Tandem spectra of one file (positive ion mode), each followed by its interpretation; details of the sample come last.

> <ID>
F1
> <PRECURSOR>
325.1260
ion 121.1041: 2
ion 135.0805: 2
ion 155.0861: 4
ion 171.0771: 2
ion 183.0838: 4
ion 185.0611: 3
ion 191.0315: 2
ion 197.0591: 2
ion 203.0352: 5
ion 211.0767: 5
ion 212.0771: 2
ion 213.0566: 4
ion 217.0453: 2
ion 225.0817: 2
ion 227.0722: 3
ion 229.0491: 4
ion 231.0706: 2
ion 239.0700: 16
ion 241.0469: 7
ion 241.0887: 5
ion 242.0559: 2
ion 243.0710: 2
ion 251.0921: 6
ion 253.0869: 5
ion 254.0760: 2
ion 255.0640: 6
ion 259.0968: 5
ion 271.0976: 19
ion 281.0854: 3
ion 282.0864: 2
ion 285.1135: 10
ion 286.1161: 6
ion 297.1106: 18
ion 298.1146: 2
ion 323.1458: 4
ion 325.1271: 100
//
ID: Reads as metal adduct ion. RT = 4.7 min

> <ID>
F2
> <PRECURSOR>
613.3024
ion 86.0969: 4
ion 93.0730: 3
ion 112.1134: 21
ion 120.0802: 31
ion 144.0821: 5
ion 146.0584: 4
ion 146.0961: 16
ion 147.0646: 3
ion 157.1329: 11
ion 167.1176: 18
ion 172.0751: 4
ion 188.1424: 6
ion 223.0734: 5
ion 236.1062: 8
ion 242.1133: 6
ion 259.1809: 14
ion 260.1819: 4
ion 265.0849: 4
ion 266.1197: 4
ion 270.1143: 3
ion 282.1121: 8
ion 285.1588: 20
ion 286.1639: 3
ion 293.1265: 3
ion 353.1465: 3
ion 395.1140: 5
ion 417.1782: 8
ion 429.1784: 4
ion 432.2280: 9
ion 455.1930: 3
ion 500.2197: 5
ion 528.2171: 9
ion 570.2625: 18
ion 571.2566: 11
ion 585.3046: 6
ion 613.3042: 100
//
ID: Ion C35H41N4O6+, likely [M+H]+ of C35H40N4O6; structure open. Class: Carboxylic acids and derivatives. RT = 4.9 min.
Fragment ions: 86.0969 C5H12N+; 120.0802 C8H10N+; 146.0584 C7H6N4+•; 146.0961 C10H12N+; 147.0646 C6H11O4+; 157.1329 C8H17N2O+; 167.1176 C9H15N2O+; 172.0751 C11H10NO+; 188.1424 C13H18N+; 223.0734 C13H9N3O+•; 236.1062 C16H14NO+; 242.1133 C10H16N3O4+; 259.1809 C16H23N2O+; 265.0849 C17H13O3+; 282.1121 C17H16NO3+; 285.1588 C17H21N2O2+; 395.1140 C23H15N4O3+; 432.2280 C26H30N3O3+ (C9H11NO3 lost); 455.1930 C23H27N4O6+ (C12H14 lost); 585.3046 C34H41N4O5+ (CO lost); 613.3042 C35H41N4O6+ (precursor)

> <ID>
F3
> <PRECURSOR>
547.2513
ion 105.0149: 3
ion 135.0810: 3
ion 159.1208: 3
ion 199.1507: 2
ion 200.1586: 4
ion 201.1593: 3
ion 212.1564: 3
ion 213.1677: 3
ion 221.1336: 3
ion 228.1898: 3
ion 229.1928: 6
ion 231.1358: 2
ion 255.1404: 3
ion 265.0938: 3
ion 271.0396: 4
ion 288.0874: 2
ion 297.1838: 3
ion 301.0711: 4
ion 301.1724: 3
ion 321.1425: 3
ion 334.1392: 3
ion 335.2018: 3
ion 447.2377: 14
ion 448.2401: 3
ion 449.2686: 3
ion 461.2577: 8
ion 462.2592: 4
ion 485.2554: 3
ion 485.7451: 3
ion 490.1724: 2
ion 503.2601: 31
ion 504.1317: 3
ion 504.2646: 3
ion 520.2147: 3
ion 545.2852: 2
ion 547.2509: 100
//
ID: Ion formula probably C27H40NaO10+. RT = 4.7 min.
Fragment ions: 135.0810 C9H11O+; 212.1564 C16H20+•; 231.1358 C13H20NaO2+; 297.1838 C20H25O2+; 447.2377 C25H35O7+ (C2H5NaO3 lost); 503.2601 C26H40NaO8+ (CO2 lost); 547.2509 C27H40NaO10+ (precursor)

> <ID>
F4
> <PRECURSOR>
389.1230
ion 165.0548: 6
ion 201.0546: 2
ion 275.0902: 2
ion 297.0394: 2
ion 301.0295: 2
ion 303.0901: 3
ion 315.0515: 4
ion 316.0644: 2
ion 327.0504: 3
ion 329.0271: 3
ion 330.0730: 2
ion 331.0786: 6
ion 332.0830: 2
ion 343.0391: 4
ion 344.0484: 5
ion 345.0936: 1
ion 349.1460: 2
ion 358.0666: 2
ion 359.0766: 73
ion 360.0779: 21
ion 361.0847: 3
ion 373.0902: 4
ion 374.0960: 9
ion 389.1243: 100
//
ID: Composition C20H21O8+; not identified further. A better scan would help confirm this. RT = 4.9 min.
Fragment ions: 165.0548 C9H9O3+; 327.0504 C17H11O7+ (C3H10O lost); 359.0766 C18H15O8+ (C2H6 lost); 373.0902 C19H17O8+ (CH4 lost); 389.1243 C20H21O8+ (precursor)

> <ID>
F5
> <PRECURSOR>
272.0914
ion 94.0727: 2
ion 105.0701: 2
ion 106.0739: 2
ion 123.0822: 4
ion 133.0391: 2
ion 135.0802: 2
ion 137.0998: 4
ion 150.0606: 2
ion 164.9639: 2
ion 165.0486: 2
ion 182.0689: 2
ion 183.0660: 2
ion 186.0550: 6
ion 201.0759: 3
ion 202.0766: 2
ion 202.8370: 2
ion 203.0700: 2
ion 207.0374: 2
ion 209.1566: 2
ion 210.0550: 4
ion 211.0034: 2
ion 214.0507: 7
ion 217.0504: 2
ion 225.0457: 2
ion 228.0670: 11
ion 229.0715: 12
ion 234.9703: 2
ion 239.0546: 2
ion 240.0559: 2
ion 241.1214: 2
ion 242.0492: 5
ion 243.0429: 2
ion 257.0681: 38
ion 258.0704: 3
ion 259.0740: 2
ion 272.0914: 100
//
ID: Ion formula probably C15H14NO4+. RT = 5.0 min.
Fragment ions: 105.0701 C8H9+ (C7H5NO4 lost); 135.0802 C9H11O+ (C6H3NO3 lost); 186.0550 C11H8NO2+ (C4H6O2 lost); 203.0700 C12H11O3+ (C3H3NO lost); 210.0550 C13H8NO2+ (C2H6O2 lost); 257.0681 C14H11NO4+•; 272.0914 C15H14NO4+ (precursor)
Candidates for C15H13NO4 [M+H]+, with the chance of each: 8-hydroxy-1,4-dimethoxy-10H-acridin-9-one, COc1ccc(OC)c2c(=O)c3c(O)cccc3[nH]c12: 0.10; 1-hydroxy-3,5-dimethoxy-10H-acridin-9-one, COc1cc(O)c2c(=O)c3cccc(OC)c3[nH]c2c1: 0.07; Enkleine, COc1ccc2cc3c(=O)[nH]cc(OC)c3c(O)c2c1: 0.07; 1-hydroxy-3,7-dimethoxy-10H-acridin-9-one, COc1cc(O)c2c(=O)c3cc(OC)ccc3[nH]c2c1: 0.03; other: 0.73

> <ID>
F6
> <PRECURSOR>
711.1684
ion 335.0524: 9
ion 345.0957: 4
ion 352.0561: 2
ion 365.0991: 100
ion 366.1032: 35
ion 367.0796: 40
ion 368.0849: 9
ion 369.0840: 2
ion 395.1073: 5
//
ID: Ion formula probably C36H32NaO14+. RT = 4.9 min.
Fragment ions: 335.0524 C17H12NaO6+; 345.0957 C18H17O7+; 365.0991 C19H18NaO6+; 367.0796 C20H15O7+; 395.1073 C29H15O2+
Candidates for C18H16O7 [2M+Na]+, with the chance of each: Trypacidin, COC(=O)C1=CC(=O)C=C(OC)C12Oc1cc(C)cc(OC)c1C2=O: 0.25; other: 0.75

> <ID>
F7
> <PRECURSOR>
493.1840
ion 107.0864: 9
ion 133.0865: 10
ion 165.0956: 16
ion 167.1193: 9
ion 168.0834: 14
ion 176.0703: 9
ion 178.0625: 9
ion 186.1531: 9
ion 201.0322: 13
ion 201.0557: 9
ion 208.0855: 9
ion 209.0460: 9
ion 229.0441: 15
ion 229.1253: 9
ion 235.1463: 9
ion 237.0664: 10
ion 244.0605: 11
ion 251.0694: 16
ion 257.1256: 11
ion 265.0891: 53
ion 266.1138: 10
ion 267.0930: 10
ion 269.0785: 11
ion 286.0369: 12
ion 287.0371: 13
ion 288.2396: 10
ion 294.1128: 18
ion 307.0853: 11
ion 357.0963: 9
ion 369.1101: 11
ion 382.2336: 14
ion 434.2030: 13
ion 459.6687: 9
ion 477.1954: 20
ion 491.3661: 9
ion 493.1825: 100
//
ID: Ion formula probably C26H30NaO8+. A better scan would help confirm this. RT = 4.8 min

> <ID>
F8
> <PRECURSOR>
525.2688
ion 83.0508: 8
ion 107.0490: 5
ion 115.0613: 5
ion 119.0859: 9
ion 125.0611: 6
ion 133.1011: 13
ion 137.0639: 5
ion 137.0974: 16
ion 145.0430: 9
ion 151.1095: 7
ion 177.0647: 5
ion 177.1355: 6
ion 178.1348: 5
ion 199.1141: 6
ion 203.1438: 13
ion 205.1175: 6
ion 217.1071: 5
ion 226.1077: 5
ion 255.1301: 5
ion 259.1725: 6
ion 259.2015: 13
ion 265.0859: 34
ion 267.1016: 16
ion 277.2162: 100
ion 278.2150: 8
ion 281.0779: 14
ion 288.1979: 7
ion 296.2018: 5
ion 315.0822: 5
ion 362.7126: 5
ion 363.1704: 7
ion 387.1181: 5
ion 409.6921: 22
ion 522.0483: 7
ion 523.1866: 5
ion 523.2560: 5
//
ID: Ion formula probably C27H41O10+. A better scan would help confirm this. RT = 4.7 min.
Fragment ions: 107.0490 C7H7O+; 119.0859 C9H11+; 133.1011 C10H13+; 217.1071 C10H17O5+; 265.0859 C17H13O3+; 267.1016 C17H15O3+; 277.2162 C18H29O2+

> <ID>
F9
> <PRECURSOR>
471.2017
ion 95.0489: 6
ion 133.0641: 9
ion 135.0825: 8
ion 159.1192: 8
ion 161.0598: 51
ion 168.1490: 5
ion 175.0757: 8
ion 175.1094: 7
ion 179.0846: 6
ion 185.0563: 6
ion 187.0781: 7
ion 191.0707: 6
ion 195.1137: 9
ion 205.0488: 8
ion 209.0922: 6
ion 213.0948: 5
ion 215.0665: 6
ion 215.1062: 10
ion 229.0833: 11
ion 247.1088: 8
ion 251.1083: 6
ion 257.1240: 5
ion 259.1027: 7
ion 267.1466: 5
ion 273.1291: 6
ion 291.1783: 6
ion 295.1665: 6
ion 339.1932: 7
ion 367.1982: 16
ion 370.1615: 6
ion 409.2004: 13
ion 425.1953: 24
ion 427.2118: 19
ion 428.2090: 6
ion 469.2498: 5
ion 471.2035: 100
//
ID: Precursor loses CO2 to 427.2118, CH2O2 to 425.1953. Fragments with one fitting formula: 168.1490 C9H18N3+, 133.0641 C9H9O+, 95.0489 C6H7O+. Candidate ion formulas, none certain: C19H31N6O6S+ (score 0.12, explains 87%). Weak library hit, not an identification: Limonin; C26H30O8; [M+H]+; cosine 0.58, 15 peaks. RT = 4.8 min

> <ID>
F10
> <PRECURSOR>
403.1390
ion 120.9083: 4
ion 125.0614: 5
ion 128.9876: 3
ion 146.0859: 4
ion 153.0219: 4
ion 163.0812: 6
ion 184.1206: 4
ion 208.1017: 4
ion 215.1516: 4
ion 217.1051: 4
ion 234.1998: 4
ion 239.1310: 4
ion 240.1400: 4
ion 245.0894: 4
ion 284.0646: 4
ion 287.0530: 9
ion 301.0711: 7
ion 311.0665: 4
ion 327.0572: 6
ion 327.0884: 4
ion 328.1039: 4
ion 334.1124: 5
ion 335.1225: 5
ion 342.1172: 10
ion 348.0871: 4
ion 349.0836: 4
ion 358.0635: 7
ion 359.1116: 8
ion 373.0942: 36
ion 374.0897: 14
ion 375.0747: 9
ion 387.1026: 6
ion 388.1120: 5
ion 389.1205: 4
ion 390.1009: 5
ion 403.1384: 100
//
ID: Ion C21H23O8+, likely [M+H]+ of C21H22O8; structure open. RT = 4.8 min

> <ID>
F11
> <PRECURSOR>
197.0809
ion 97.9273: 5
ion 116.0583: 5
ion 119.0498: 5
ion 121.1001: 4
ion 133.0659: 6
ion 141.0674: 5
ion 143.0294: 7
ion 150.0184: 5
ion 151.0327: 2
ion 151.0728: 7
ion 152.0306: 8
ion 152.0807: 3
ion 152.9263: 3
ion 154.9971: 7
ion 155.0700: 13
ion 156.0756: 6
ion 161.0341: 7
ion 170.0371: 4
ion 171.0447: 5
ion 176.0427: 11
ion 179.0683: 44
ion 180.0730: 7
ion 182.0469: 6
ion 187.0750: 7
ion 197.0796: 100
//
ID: Ion C10H13O4+, likely [M+H]+ of C10H12O4; structure open. RT = 4.8 min

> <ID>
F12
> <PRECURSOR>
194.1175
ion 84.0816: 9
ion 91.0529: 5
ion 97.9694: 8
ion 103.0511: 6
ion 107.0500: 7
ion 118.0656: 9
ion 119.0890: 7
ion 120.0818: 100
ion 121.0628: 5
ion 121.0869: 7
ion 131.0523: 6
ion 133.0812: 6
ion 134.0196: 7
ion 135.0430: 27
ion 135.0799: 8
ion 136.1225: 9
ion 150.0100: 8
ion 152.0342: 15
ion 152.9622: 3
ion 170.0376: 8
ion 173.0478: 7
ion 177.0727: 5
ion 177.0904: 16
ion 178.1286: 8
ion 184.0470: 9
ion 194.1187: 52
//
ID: Precursor loses NH3 to 177.0904, C3H9N to 135.0430. Fragments with one fitting formula: 135.0799 C9H11O+. RT = 4.7 min

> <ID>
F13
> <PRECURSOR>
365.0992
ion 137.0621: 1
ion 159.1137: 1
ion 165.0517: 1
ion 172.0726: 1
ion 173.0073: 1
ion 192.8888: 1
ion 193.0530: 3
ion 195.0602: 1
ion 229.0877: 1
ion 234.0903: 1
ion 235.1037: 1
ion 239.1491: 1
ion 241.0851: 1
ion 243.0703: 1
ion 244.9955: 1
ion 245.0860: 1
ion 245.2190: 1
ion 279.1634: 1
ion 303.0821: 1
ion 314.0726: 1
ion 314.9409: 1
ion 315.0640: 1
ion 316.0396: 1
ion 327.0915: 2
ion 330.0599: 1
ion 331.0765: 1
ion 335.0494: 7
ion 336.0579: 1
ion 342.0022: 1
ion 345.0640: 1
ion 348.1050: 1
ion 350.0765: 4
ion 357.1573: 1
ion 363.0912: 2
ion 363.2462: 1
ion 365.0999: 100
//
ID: Ion formula probably C19H18NaO6+. RT = 4.9 min

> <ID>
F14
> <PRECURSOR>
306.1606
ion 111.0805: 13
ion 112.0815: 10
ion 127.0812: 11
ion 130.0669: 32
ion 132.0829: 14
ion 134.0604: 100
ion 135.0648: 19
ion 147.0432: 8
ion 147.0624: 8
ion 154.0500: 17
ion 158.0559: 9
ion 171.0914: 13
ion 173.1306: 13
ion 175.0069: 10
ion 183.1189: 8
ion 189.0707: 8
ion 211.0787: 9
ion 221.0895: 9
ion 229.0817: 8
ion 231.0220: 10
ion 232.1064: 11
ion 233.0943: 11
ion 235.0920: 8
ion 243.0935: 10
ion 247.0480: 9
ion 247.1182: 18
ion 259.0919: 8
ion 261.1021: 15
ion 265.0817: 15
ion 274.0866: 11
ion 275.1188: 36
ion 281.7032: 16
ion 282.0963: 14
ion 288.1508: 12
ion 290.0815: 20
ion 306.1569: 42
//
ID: Composition C19H20N3O+; not identified further. A better scan would help confirm this. RT = 4.8 min

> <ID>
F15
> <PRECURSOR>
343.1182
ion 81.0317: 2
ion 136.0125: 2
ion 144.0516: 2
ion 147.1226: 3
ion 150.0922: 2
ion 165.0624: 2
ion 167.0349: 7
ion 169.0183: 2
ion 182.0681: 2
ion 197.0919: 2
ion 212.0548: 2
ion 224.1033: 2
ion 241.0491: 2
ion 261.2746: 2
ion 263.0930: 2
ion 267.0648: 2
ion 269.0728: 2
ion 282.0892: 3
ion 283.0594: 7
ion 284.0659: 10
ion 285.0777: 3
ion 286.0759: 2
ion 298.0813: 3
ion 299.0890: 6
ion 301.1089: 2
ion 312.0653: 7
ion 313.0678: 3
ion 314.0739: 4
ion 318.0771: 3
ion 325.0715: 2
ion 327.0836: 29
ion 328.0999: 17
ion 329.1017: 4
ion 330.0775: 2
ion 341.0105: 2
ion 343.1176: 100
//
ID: Composition C19H19O6+; not identified further. A better scan would help confirm this. RT = 4.8 min

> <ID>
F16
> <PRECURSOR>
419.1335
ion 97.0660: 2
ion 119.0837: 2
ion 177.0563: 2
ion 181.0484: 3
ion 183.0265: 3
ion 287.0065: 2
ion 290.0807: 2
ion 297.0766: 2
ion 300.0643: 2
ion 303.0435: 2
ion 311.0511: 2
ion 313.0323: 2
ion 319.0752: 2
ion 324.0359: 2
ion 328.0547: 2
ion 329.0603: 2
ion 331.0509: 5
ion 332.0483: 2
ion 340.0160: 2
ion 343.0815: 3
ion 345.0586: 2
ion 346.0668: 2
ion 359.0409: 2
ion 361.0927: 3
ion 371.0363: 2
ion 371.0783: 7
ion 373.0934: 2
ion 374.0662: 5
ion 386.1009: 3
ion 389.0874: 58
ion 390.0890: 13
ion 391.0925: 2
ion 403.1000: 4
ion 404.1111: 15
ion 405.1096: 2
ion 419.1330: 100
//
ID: Composition C21H23O9+; not identified further. A better scan would help confirm this. RT = 4.8 min

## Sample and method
Organism: Citrus sinensis
MS platform: maXis 4G
Preparation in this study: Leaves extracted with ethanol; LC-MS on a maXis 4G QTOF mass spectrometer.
Sample metadata: method: maXis 4G LC-MS; extract: ethanol; material: leaf
Title: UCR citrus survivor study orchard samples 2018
